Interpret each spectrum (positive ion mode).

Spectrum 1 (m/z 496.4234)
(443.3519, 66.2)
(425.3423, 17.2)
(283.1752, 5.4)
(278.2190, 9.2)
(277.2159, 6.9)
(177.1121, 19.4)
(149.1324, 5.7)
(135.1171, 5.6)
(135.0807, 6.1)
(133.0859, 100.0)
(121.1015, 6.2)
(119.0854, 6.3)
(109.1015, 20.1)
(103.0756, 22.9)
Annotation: By mass alone: 149.1324 C11H17+, 135.1171 C10H15+, 135.0807 C9H11O+, 133.0859 C6H13O3+, 119.0854 C9H11+, 109.1015 C8H13+, 103.0756 C5H11O2+. Possible markers: 133.0859 (polyethylene glycol unit). tR 6.7 min.

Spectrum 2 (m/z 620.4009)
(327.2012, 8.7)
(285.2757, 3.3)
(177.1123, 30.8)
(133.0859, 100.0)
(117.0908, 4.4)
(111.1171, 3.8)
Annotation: By mass alone: 133.0859 C6H13O3+. Possible markers: 133.0859 (polyethylene glycol unit). tR 6.7 min.

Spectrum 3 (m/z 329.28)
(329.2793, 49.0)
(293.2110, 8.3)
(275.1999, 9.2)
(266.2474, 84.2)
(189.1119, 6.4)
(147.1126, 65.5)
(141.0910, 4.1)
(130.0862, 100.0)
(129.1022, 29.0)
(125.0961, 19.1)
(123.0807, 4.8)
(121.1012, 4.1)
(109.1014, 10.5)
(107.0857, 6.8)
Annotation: By mass alone: 147.1126 C6H15N2O2+, 130.0862 C6H12NO2+, 129.1022 C6H13N2O+, 125.0961 C8H13O+, 109.1014 C8H13+, 107.0857 C8H11+. tR 4.2 min.

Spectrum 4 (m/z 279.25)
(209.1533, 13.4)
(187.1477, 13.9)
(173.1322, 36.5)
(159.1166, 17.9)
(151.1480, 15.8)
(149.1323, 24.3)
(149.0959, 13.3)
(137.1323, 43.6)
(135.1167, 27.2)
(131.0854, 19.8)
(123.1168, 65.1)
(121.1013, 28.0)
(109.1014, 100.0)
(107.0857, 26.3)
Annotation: No annotation. tR 5.3 min.

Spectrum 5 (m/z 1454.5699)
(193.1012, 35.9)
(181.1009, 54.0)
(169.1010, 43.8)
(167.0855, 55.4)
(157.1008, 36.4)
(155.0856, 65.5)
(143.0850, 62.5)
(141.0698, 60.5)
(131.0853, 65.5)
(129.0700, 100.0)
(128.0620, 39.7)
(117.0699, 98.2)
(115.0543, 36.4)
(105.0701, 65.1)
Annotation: By mass alone: 169.1010 C13H13+, 157.1008 C12H13+, 155.0856 C12H11+, 143.0850 C11H11+, 141.0698 C11H9+, 131.0853 C10H11+, 129.0700 C10H9+, 117.0699 C9H9+, 115.0543 C9H7+, 105.0701 C8H9+. tR 7.7 min.

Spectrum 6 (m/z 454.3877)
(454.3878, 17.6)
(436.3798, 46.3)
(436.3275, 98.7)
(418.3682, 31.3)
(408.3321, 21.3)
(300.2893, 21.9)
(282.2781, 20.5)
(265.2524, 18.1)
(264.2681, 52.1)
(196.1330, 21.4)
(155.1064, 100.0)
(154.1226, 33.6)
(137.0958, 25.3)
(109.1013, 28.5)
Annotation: By mass alone: 155.1064 C9H15O2+, 154.1226 C9H16NO+, 137.0958 C9H13O+, 109.1013 C8H13+. tR 7.5 min.

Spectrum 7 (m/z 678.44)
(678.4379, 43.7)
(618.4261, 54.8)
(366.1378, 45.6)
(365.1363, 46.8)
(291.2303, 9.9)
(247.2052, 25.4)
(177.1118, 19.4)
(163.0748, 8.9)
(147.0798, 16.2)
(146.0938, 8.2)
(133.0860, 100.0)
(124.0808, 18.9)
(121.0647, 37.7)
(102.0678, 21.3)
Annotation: By mass alone: 133.0860 C6H13O3+, 121.0647 C8H9O+. Possible markers: 133.0860 (polyethylene glycol unit). tR 5.6 min.

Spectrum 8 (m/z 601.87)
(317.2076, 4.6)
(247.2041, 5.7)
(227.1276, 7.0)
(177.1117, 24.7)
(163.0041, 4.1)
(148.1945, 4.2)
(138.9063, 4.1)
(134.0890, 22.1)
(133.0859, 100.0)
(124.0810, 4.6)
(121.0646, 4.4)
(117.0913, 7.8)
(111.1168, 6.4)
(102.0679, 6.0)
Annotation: By mass alone: 133.0859 C6H13O3+, 117.0913 C6H13O2+, 111.1168 C8H15+. Possible markers: 133.0859 (polyethylene glycol unit). tR 5.6 min.

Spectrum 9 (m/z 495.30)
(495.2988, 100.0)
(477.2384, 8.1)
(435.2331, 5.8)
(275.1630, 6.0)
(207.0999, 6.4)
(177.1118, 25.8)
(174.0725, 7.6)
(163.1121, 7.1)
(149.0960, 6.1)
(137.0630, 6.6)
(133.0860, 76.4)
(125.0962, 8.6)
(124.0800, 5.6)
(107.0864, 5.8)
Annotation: By mass alone: 163.1121 C11H15O+, 149.0960 C10H13O+, 133.0860 C6H13O3+, 125.0962 C8H13O+. Possible markers: 133.0860 (polyethylene glycol unit). tR 3.4 min.

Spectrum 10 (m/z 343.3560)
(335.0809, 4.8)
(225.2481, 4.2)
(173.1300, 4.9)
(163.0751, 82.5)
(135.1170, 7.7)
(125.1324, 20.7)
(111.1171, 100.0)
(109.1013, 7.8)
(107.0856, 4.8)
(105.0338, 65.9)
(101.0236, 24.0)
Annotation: By mass alone: 135.1170 C10H15+, 125.1324 C9H17+, 111.1171 C8H15+, 109.1013 C8H13+, 101.0236 C4H5O3+. tR 7.2 min.

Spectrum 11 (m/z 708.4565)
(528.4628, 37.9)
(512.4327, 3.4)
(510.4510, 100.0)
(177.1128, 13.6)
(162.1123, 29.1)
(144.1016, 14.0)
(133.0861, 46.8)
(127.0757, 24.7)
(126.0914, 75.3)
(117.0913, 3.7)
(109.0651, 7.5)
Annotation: By mass alone: 162.1123 C7H16NO3+, 144.1016 C7H14NO2+, 133.0861 C6H13O3+, 127.0757 C7H11O2+, 126.0914 C7H12NO+, 109.0651 C7H9O+. Possible markers: 133.0861 (polyethylene glycol unit). tR 6.8 min.

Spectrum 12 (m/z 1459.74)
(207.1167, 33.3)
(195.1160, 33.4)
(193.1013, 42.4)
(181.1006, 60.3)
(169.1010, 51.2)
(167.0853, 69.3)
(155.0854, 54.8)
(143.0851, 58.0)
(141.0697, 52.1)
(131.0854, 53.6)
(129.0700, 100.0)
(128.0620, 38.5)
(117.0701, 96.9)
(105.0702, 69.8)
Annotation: By mass alone: 169.1010 C13H13+, 155.0854 C12H11+, 143.0851 C11H11+, 141.0697 C11H9+, 131.0854 C10H11+, 129.0700 C10H9+, 117.0701 C9H9+, 105.0702 C8H9+. tR 7.7 min.

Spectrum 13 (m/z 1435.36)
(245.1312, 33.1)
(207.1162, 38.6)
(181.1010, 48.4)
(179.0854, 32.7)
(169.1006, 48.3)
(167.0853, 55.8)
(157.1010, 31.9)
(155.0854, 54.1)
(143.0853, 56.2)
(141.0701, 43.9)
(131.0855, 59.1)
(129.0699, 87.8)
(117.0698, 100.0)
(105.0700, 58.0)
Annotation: By mass alone: 169.1006 C13H13+, 157.1010 C12H13+, 155.0854 C12H11+, 143.0853 C11H11+, 141.0701 C11H9+, 131.0855 C10H11+, 129.0699 C10H9+, 117.0698 C9H9+, 105.0700 C8H9+. tR 7.7 min.

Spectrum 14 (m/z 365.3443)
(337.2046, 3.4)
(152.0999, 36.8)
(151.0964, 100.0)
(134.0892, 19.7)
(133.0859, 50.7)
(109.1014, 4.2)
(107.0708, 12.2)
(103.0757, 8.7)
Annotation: Likely formula C20H42O4 ([M+NH4]+, ion C20H46NO4+). What was isolated is the M+1 isotope of that ion. tR 6.6 min.

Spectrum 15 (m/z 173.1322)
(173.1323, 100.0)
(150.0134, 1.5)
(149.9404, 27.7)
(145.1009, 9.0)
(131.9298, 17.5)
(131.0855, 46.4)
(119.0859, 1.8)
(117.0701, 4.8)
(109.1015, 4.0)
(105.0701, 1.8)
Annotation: By mass alone: 145.1009 C11H13+, 131.0855 C10H11+, 117.0701 C9H9+, 109.1015 C8H13+. tR 7.0 min.

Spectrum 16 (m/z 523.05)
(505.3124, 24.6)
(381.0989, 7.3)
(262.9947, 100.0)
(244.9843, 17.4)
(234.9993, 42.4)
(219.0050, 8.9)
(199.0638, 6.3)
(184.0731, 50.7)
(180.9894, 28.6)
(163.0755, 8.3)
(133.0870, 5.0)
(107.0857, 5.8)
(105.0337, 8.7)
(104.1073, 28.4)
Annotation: By mass alone: 107.0857 C8H11+, 104.1073 C5H14NO+. Possible markers: 104.1073 (choline). tR 5.5 min.

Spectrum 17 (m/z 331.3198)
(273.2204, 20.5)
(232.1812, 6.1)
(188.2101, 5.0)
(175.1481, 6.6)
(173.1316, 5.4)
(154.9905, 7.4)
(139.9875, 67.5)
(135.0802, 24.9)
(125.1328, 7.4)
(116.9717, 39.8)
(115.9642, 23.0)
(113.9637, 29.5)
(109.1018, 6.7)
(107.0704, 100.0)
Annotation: By mass alone: 125.1328 C9H17+, 109.1018 C8H13+, 107.0704 C4H11O3+. tR 7.3 min.

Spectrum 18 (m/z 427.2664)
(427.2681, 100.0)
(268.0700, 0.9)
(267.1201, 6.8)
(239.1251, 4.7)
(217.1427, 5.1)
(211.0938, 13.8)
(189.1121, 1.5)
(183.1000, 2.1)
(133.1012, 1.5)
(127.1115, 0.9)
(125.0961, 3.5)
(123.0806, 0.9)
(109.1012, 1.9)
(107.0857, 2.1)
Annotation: By mass alone: 133.1012 C10H13+, 127.1115 C8H15O+, 125.0961 C8H13O+, 123.0806 C8H11O+, 109.1012 C8H13+, 107.0857 C8H11+. tR 3.7 min.

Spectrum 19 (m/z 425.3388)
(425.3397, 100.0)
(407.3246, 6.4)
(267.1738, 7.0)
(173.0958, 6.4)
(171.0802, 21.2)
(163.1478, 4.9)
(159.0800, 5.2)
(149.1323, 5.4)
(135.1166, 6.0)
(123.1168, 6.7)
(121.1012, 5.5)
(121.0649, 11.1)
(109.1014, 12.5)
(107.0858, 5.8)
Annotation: By mass alone: 163.1478 C12H19+, 149.1323 C11H17+, 135.1166 C10H15+, 123.1168 C9H15+, 121.0649 C8H9O+, 109.1014 C8H13+, 107.0858 C8H11+. tR 7.9 min.

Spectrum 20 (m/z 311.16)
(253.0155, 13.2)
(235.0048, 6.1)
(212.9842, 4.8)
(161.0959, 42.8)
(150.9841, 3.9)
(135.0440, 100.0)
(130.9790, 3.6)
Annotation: Unassigned. tR 5.4 min.

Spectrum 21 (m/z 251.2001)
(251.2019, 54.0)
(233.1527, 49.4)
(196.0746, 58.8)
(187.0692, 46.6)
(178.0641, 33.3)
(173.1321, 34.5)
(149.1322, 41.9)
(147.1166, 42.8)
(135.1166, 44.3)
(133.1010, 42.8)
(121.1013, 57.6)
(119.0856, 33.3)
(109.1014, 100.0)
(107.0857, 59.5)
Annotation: By mass alone: 149.1322 C11H17+, 147.1166 C11H15+, 135.1166 C10H15+, 133.1010 C10H13+, 119.0856 C9H11+, 109.1014 C8H13+, 107.0857 C8H11+. tR 4.1 min.

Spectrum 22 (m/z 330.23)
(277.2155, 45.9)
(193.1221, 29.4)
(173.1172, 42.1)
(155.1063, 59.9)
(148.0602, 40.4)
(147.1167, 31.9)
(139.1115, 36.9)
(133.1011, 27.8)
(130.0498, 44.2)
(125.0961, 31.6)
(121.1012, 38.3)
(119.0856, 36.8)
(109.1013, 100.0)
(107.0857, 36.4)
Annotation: By mass alone: 139.1115 C9H15O+, 130.0498 C5H8NO3+, 125.0961 C8H13O+, 119.0856 C9H11+, 109.1013 C8H13+, 107.0857 C8H11+. tR 4.7 min.

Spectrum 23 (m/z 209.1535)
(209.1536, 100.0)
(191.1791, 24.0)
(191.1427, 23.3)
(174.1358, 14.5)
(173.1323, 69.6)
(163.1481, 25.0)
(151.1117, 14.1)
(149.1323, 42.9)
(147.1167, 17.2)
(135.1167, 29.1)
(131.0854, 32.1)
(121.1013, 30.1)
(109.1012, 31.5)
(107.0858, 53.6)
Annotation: By mass alone: 163.1481 C12H19+, 151.1117 C10H15O+, 149.1323 C11H17+, 147.1167 C11H15+, 135.1167 C10H15+, 109.1012 C8H13+, 107.0858 C8H11+. tR 7.0 min.

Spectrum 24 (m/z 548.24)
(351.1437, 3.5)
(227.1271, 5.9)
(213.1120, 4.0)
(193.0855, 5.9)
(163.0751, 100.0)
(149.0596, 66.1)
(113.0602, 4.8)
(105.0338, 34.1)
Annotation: Unknown. tR 5.5 min.

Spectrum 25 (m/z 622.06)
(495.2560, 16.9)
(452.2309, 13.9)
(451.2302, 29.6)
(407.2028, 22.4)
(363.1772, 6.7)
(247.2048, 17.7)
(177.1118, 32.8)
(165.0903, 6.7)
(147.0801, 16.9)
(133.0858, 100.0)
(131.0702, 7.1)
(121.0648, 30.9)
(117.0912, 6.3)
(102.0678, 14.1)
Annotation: By mass alone: 133.0858 C6H13O3+, 131.0702 C6H11O3+, 121.0648 C8H9O+, 117.0912 C6H13O2+. Possible markers: 133.0858 (polyethylene glycol unit). tR 5.6 min.

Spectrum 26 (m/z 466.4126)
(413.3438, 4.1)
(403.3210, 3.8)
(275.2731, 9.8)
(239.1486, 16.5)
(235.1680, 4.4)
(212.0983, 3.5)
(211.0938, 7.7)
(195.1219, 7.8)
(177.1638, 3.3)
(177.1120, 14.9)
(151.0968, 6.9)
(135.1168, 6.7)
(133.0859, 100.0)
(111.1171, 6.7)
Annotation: By mass alone: 135.1168 C10H15+, 133.0859 C6H13O3+, 111.1171 C8H15+. Possible markers: 133.0859 (polyethylene glycol unit). tR 6.9 min.

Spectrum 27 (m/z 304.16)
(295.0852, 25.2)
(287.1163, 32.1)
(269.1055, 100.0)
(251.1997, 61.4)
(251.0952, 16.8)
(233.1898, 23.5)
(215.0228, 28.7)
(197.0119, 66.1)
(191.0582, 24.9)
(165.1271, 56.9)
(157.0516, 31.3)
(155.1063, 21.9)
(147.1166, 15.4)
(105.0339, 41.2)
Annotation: Unassigned. tR 3.7 min.

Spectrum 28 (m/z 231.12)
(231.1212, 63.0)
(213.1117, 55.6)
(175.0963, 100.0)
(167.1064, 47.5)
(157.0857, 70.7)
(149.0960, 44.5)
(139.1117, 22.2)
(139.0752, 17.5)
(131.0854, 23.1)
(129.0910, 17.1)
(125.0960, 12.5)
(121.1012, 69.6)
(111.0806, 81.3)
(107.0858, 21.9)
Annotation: By mass alone: 157.0857 C8H13O3+, 131.0854 C10H11+, 107.0858 C8H11+. tR 2.3 min.

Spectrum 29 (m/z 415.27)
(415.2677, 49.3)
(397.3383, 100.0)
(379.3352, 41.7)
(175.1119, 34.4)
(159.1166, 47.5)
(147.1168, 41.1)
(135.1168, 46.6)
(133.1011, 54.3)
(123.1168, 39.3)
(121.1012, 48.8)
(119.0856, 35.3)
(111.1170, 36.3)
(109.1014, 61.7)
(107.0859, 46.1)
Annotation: By mass alone: 159.1166 C12H15+, 147.1168 C11H15+, 135.1168 C10H15+, 133.1011 C10H13+, 123.1168 C9H15+, 119.0856 C9H11+, 111.1170 C8H15+, 109.1014 C8H13+, 107.0859 C8H11+. tR 7.7 min.

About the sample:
The study covers: Homo sapiens, Felis catus
Instrument: qExactive
Extract: 70% methanol swab extract
Method: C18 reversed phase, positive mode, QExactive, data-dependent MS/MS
Data set: Fermentation Festival Samples GNPS
Repository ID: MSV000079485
